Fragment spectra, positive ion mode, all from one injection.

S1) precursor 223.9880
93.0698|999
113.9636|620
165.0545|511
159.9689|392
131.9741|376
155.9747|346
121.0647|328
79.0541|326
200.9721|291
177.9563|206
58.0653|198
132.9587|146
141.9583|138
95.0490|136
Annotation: Reads as inorganic or metal-containing ion. Elutes at 8.6 min.

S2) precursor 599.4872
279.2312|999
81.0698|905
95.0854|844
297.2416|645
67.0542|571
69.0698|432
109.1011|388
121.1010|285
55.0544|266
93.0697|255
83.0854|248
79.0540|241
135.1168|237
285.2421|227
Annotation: Ion formula probably C35H67O7+. Elutes at 8.4 min.
Peaks: 297.2416 C18H33O3+ | 285.2421 C17H33O3+ | 279.2312 C18H31O2+ | 135.1168 C10H15+ | 121.1010 C9H13+ | 109.1011 C8H13+ | 95.0854 C7H11+ | 93.0697 C7H9+ | 83.0854 C6H11+ | 81.0698 C6H9+ | 79.0540 C6H7+ | 69.0698 C5H9+ | 67.0542 C5H7+ | 55.0544 C4H7+

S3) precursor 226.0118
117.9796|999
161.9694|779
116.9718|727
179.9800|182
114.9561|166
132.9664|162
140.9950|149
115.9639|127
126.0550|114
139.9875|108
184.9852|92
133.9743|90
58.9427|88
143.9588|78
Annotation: Reads as inorganic or metal-containing ion. Elutes at 8.3 min.

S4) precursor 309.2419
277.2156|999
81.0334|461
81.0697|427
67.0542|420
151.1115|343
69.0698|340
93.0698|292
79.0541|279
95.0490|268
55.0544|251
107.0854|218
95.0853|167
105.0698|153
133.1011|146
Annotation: Tentatively the lipid FA 18:3;O methyl ester (C19H32O3, [M+H]+). Elutes at 8.5 min.
Peaks: 277.2156 C18H29O2+ (CH4O lost) | 151.1115 C10H15O+ | 133.1011 C10H13+ | 107.0854 C8H11+ | 105.0698 C8H9+ | 95.0853 C7H11+ | 95.0490 C6H7O+ | 93.0698 C7H9+ | 81.0697 C6H9+ | 81.0334 C5H5O+ | 79.0541 C6H7+ | 69.0698 C5H9+ | 67.0542 C5H7+ | 55.0544 C4H7+

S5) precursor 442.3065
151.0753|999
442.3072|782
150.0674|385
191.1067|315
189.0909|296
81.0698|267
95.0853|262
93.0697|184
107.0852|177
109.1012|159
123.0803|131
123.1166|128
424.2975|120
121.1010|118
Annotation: Fragments with one fitting formula: 151.0753 C9H11O2+, 123.1166 C9H15+, 123.0803 C8H11O+, 121.1010 C9H13+, 109.1012 C8H13+, 107.0852 C8H11+, 95.0853 C7H11+, 93.0697 C7H9+, 81.0698 C6H9+. Formula candidates: C24H45NO4P+ (100% of fragment height); C26H40N3O3+ (96% of fragment height). Elutes at 8.2 min.

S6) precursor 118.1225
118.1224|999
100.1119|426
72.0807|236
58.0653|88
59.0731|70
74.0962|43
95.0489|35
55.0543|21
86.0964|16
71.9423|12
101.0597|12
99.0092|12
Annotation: [M+H]+ of C6H15NO; best candidate, uncertain: N,N-Diethylethanolamine, CCN(CC)CCO. Likely class: Organonitrogen compounds. Elutes at 8.5 min.
Peaks: 118.1224 precursor | 100.1119 C6H14N+ (H2O lost) | 74.0962 C4H12N+ (C2H4O lost) | 72.0807 C4H10N+ (C2H6O lost) | 58.0653 C3H8N+ (C3H8O lost) | 55.0543 C4H7+ (C2H9NO lost)
Chance of each structure for C6H15NO [M+H]+: N,N-Diethylethanolamine, CCN(CC)CCO (0.60) | other (0.40)

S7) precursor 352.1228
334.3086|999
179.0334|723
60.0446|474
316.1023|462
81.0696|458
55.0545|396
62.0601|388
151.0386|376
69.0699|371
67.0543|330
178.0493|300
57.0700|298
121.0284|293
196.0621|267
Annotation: C13H22NO10+; most likely C13H21NO10 as [M+H]+. No structure assigned. Likely class: Organooxygen compounds. Elutes at 8.5 min.
Peaks: 316.1023 C13H18NO8+ (2 H2O lost) | 179.0334 C9H7O4+ | 178.0493 C9H8NO3+ | 151.0386 C8H7O3+ | 121.0284 C7H5O2+ | 81.0696 C6H9+ | 69.0699 C5H9+ | 67.0543 C5H7+ | 62.0601 C2H8NO+ | 60.0446 C2H6NO+ | 57.0700 C4H9+ | 55.0545 C4H7+
Chance of each structure for C13H21NO10 [M+H]+: N-Acetyl-9-O-acetylneuraminic acid, CC(=O)NC1C(O)CC(O)(C(=O)O)OC1C(O)C(O)COC(C)=O (0.30) | 7-O-Acetyl-N-acetylneuraminic acid, CC(=O)NC1C(O)CC(O)(C(=O)O)OC1C(OC(C)=O)C(O)CO (0.11) | CC(=O)NC1C(OC(C)=O)CC(O)(C(=O)O)OC1C(O)C(O)CO (0.04) | CC(=O)NC1C(O)CC(O)(C(=O)O)OC1C(O)C(CO)OC(C)=O (0.04) | other (0.51)

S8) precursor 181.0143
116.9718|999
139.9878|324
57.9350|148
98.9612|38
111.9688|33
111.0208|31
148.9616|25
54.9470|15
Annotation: Reads as inorganic or metal-containing ion. Elutes at 8.3 min.

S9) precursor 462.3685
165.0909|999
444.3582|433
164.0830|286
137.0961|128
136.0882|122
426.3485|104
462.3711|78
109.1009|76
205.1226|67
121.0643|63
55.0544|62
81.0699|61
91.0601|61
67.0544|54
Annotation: Precursor loses H2O to 444.3582, 2 H2O to 426.3485. Formula candidates: C27H48N3O3+ (84% of fragment height); C25H53NO4P+ (84% of fragment height). The first would be C27H47N3O3 as [M+H]+. Under C27H48N3O3+: peaks explained: 444.3582 C27H46N3O2+, 426.3485 C27H44N3O+, 205.1226 C13H17O2+, 165.0909 C10H13O2+, 137.0961 C9H13O+, 121.0643 C8H9O+, 109.1009 C8H13+, 81.0699 C6H9+, 67.0544 C5H7+, 55.0544 C4H7+. Elutes at 8.6 min.

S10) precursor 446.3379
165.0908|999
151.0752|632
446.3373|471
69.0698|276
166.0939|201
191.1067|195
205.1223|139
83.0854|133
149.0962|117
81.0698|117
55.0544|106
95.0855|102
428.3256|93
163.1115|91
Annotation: Formula candidates: C26H44N3O3+ (91% of fragment height). The first would be C26H43N3O3 as [M+H]+. Under C26H44N3O3+: assigned ions: 428.3256 C26H42N3O2+, 205.1223 C13H17O2+, 191.1067 C12H15O2+, 165.0908 C10H13O2+, 163.1115 C11H15O+, 151.0752 C9H11O2+, 149.0962 C10H13O+, 95.0855 C7H11+, 83.0854 C6H11+, 81.0698 C6H9+, 69.0698 C5H9+, 55.0544 C4H7+. Elutes at 8.8 min.

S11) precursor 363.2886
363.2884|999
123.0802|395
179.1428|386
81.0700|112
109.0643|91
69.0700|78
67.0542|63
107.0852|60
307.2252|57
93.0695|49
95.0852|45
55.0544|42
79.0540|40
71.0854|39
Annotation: [M+H]+ of C23H38O3; a weak lead is methyl 11-(3,4-dimethyl-5-pentylfuran-2-yl)undec-10-enoate, CCCCCc1oc(C=CCCCCCCCCC(=O)OC)c(C)c1C or something close to it. Likely class: Fatty Acyls. Elutes at 8.6 min.
Peaks: 363.2884 precursor | 307.2252 C19H31O3+ (C4H8 lost) | 179.1428 C12H19O+ | 123.0802 C8H11O+ | 109.0643 C7H9O+ | 107.0852 C8H11+ | 95.0852 C7H11+ | 93.0695 C7H9+ | 81.0700 C6H9+ | 79.0540 C6H7+ | 71.0854 C5H11+ | 69.0700 C5H9+ | 67.0542 C5H7+ | 55.0544 C4H7+
Chance of each structure for C23H38O3 [M+H]+: methyl 11-(3,4-dimethyl-5-pentylfuran-2-yl)undec-10-enoate, CCCCCc1oc(C=CCCCCCCCCC(=O)OC)c(C)c1C (0.57) | other (0.43)

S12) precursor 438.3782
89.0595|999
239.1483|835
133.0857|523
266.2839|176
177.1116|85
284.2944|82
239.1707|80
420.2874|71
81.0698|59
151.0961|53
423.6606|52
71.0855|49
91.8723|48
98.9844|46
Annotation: C23H52NO6+; most likely C23H48O6 as [M+NH4]+. No structure assigned. Elutes at 8.4 min.
Peaks: 239.1483 C10H23O6+ | 151.0961 C6H15O4+ | 81.0698 C6H9+ | 71.0855 C5H11+
Chance of each structure for C23H48O6 [M+NH4]+: 2-[2-[2-[2-(2-tridecoxyethoxy)ethoxy]ethoxy]ethoxy]ethanol, CCCCCCCCCCCCCOCCOCCOCCOCCOCCO (0.13) | CCCCCCCCCCCC(C)OCCOCCOCCOCCOCCO (in silico) (0.08) | CCCCCCCC(CCCCC)OCCOCCOCCOCCOCCO (0.03) | other (0.76)

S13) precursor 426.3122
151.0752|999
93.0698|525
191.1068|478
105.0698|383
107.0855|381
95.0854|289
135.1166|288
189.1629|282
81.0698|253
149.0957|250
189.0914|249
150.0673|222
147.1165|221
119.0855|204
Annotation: Fragments with one fitting formula: 149.0957 C10H13O+, 147.1165 C11H15+, 135.1166 C10H15+, 119.0855 C9H11+, 107.0855 C8H11+, 105.0698 C8H9+, 95.0854 C7H11+, 93.0698 C7H9+, 81.0698 C6H9+. Formula candidates: C26H40N3O2+ (100% of fragment height). Elutes at 8.4 min.

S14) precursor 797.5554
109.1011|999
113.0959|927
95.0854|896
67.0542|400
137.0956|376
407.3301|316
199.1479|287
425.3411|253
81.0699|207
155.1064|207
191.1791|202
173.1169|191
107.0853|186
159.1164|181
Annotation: Fragments with one fitting formula: 173.1169 C9H17O3+, 159.1164 C12H15+, 155.1064 C9H15O2+, 137.0956 C9H13O+, 113.0959 C7H13O+, 109.1011 C8H13+, 107.0853 C8H11+, 95.0854 C7H11+, 81.0699 C6H9+, 67.0542 C5H7+. Elutes at 8.2 min.

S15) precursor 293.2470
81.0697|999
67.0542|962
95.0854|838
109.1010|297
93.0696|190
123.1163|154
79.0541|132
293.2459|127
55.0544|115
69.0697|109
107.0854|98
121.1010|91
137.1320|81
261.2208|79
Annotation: Tentatively the lipid FA 18:3 methyl ester (C19H32O2, [M+H]+). Elutes at 8.6 min.
Peaks: 293.2459 precursor | 261.2208 C18H29O+ (CH4O lost) | 137.1320 C10H17+ | 123.1163 C9H15+ | 121.1010 C9H13+ | 109.1010 C8H13+ | 107.0854 C8H11+ | 95.0854 C7H11+ | 93.0696 C7H9+ | 81.0697 C6H9+ | 79.0541 C6H7+ | 69.0697 C5H9+ | 67.0542 C5H7+ | 55.0544 C4H7+

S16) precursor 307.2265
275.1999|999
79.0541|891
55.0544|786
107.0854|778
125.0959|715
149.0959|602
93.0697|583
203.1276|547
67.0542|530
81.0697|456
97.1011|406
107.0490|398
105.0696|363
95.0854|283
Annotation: Tentatively the lipid FA 18:4;O methyl ester (C19H30O3, [M+H]+). Elutes at 8.5 min.
Peaks: 275.1999 C18H27O2+ (CH4O lost) | 149.0959 C10H13O+ | 125.0959 C8H13O+ | 107.0854 C8H11+ | 107.0490 C7H7O+ | 105.0696 C8H9+ | 97.1011 C7H13+ | 95.0854 C7H11+ | 93.0697 C7H9+ | 81.0697 C6H9+ | 79.0541 C6H7+ | 67.0542 C5H7+ | 55.0544 C4H7+

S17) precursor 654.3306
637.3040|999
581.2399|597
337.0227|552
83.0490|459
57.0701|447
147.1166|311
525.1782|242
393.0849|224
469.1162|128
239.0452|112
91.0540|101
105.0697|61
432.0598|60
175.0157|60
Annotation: [M+NH4]+ of C33H50O8P2; best candidate, uncertain: CC(C)(C)c1ccc(OP2(=O)OCC3(CO2)COP(=O)(Oc2ccc(C(C)(C)C)cc2C(C)(C)C)OC3)c(C(C)(C)C)c1. Elutes at 8.5 min.
Peaks: 637.3040 C33H51O8P2+ (NH3 lost) | 581.2399 C29H43O8P2+ (C4H11N lost) | 525.1782 C25H35O8P2+ | 469.1162 C21H27O8P2+ | 393.0849 C15H23O8P2+ | 337.0227 C11H15O8P2+ | 175.0157 C6H8O4P+ | 147.1166 C11H15+ | 105.0697 C8H9+ | 91.0540 C7H7+ | 83.0490 C5H7O+ | 57.0701 C4H9+
Chance of each structure for C33H50O8P2 [M+NH4]+: CC(C)(C)c1ccc(OP2(=O)OCC3(CO2)COP(=O)(Oc2ccc(C(C)(C)C)cc2C(C)(C)C)OC3)c(C(C)(C)C)c1 (0.51) | other (0.49)

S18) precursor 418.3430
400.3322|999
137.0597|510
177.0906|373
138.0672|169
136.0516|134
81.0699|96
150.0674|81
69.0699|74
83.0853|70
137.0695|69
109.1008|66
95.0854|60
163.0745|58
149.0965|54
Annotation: Precursor loses H2O to 400.3322. Formula candidates: C25H44N3O2+ (90% of fragment height). The first would be C25H43N3O2 as [M+H]+. Under C25H44N3O2+: main product ions: 400.3322 C25H42N3O+, 177.0906 C11H13O2+, 163.0745 C10H11O2+, 149.0965 C10H13O+, 137.0597 C8H9O2+, 109.1008 C8H13+, 95.0854 C7H11+, 83.0853 C6H11+, 81.0699 C6H9+, 69.0699 C5H9+. Elutes at 8.8 min.

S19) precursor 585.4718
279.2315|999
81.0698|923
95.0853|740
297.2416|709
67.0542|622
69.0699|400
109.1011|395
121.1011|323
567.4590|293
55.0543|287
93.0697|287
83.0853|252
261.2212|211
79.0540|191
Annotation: Ion formula probably C34H65O7+. Elutes at 8.4 min.
Peaks: 567.4590 C34H63O6+ (H2O lost) | 297.2416 C18H33O3+ | 279.2315 C18H31O2+ | 261.2212 C18H29O+ | 121.1011 C9H13+ | 109.1011 C8H13+ | 95.0853 C7H11+ | 93.0697 C7H9+ | 83.0853 C6H11+ | 81.0698 C6H9+ | 79.0540 C6H7+ | 69.0699 C5H9+ | 67.0542 C5H7+ | 55.0543 C4H7+

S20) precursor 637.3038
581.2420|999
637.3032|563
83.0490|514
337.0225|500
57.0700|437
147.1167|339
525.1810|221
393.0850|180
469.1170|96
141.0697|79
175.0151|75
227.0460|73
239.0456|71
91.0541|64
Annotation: Ion formula probably C33H51O8P2+. Elutes at 8.5 min.
Peaks: 637.3032 precursor | 581.2420 C29H43O8P2+ (C4H8 lost) | 525.1810 C25H35O8P2+ | 469.1170 C21H27O8P2+ | 393.0850 C15H23O8P2+ | 337.0225 C11H15O8P2+ | 239.0456 C11H12O4P+ | 227.0460 C10H12O4P+ | 175.0151 C6H8O4P+ | 147.1167 C11H15+ | 141.0697 C11H9+ | 91.0541 C7H7+ | 83.0490 C5H7O+ | 57.0700 C4H9+
Chance of each structure for C33H50O8P2 [M+H]+: CC(C)(C)c1ccc(OP2(=O)OCC3(CO2)COP(=O)(Oc2ccc(C(C)(C)C)cc2C(C)(C)C)OC3)c(C(C)(C)C)c1 (0.49) | other (0.51)

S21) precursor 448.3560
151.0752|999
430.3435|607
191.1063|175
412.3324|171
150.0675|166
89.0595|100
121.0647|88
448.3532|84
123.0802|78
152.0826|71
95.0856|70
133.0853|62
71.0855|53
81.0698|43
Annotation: Fragments with one fitting formula: 123.0802 C8H11O+, 121.0647 C8H9O+, 95.0856 C7H11+, 89.0595 C4H9O2+, 71.0855 C5H11+. Elutes at 8.3 min.

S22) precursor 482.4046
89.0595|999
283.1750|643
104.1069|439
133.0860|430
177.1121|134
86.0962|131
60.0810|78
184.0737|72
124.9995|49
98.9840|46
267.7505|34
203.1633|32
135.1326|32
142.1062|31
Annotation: Ion formula probably C25H56NO7+. Elutes at 8.4 min.
Peaks: 283.1750 C12H27O7+

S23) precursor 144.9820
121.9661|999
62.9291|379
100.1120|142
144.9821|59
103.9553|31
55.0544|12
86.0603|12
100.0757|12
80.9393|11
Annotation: Reads as inorganic or metal-containing ion. Elutes at 8.6 min.

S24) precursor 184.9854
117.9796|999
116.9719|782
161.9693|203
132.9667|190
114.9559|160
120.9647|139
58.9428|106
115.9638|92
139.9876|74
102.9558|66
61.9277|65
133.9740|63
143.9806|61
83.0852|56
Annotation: Reads as inorganic or metal-containing ion. Elutes at 8.3 min.

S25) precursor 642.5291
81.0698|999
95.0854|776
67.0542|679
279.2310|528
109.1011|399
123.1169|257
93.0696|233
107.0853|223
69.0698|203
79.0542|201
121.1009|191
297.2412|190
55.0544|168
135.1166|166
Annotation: Ion formula probably C37H72NO7+. Elutes at 8.7 min.
Peaks: 297.2412 C18H33O3+ | 279.2310 C18H31O2+ | 135.1166 C10H15+ | 123.1169 C9H15+ | 121.1009 C9H13+ | 109.1011 C8H13+ | 107.0853 C8H11+ | 95.0854 C7H11+ | 93.0696 C7H9+ | 81.0698 C6H9+ | 79.0542 C6H7+ | 69.0698 C5H9+ | 67.0542 C5H7+ | 55.0544 C4H7+

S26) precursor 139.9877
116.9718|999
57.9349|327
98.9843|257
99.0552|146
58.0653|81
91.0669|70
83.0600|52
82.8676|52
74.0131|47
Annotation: Reads as inorganic or metal-containing ion. This scan alone may not settle the call. Elutes at 8.2 min.

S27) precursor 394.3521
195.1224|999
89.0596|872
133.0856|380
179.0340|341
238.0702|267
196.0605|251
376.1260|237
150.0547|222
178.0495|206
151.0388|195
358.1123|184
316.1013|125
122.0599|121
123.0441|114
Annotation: Ion formula probably C21H48NO5+. Elutes at 8.4 min.
Peaks: 195.1224 C8H19O5+
Chance of each structure for C21H44O5 [M+NH4]+: 2-[2-[2-(2-tridecoxyethoxy)ethoxy]ethoxy]ethanol, CCCCCCCCCCCCCOCCOCCOCCOCCO (0.34) | other (0.66)

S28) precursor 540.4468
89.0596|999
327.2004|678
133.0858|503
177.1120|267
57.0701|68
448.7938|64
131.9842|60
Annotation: [M+NH4]+ of C28H58O8; a weak lead is CCCCCCCCCCCCCCOCCOCCOCCOCCOCCOCCOCCO or something close to it. Likely class: Organooxygen compounds. Elutes at 8.7 min.
Peaks: 327.2004 C14H31O8+ | 57.0701 C4H9+
Chance of each structure for C28H58O8 [M+NH4]+: CCCCCCCCCCCCCCOCCOCCOCCOCCOCCOCCOCCO (0.61) | other (0.39)

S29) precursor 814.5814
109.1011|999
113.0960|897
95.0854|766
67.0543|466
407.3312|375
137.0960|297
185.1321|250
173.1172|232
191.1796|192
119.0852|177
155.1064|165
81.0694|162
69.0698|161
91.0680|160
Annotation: Fragments with one fitting formula: 173.1172 C9H17O3+, 155.1064 C9H15O2+, 137.0960 C9H13O+, 119.0852 C9H11+, 113.0960 C7H13O+, 109.1011 C8H13+, 95.0854 C7H11+, 81.0694 C6H9+, 69.0698 C5H9+, 67.0543 C5H7+. Elutes at 8.2 min.

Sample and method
Organism: Mus musculus
MS platform: Q Exactive
Genotype: wild type
Extract: 70% methanol
Material: feces
Project: BAAT knockout mouse metabolome
Tags: Mouse, bile acid, BAAT
